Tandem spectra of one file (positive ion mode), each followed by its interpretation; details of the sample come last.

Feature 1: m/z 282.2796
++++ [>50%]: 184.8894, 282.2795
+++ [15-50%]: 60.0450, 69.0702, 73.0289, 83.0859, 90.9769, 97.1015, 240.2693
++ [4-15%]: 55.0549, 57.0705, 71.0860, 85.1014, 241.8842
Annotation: Composition C18H36NO+; not identified further. Estimated probability 0.99. RT = 7.5 min.
Peak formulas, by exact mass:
282.2795 = C18H36NO+ precursor
240.2693 = C16H34N+
97.1015 = C7H13+
85.1014 = C6H13+
83.0859 = C6H11+
71.0860 = C5H11+
69.0702 = C5H9+
60.0450 = C2H6NO+
57.0705 = C4H9+
55.0549 = C4H7+
Possible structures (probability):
N-[(2S,3R)-3-hydroxyhexadecan-2-yl]acetamide, CCCCCCCCCCCCCC(O)C(C)NC(C)=O as [M+H-H2O]+ 24%
N-[(E)-hexadec-2-enyl]acetamide, CCCCCCCCCCCCCC=CCNC(C)=O as [M+H]+ 6%
N-(16-hydroxyhexadecyl)acetamide, CC(=O)NCCCCCCCCCCCCCCCCO as [M+H-H2O]+ 5%
none of these 65%

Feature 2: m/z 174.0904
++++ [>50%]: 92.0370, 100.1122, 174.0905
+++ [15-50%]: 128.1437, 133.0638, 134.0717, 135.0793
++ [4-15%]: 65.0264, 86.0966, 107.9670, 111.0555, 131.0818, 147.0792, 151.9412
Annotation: Neutral losses: HCN to 147.0792. Small ions: 100.1122 C6H14N+, 86.0966 C5H12N+. No formula scored well. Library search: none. RT = 7.5 min

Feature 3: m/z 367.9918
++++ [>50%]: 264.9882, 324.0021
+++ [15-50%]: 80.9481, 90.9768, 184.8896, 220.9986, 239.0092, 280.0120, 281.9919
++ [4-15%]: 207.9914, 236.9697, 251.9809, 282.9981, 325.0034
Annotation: Reads as metal adduct ion. Estimated probability 0.78. RT = 7.4 min

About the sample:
Organism: Rattus norvegicus
Instrument: Q Exactive
Sex: male
Project: Nicotine Feeding Response Metabolomics
Keywords: nicotine, untargetted metabolomics
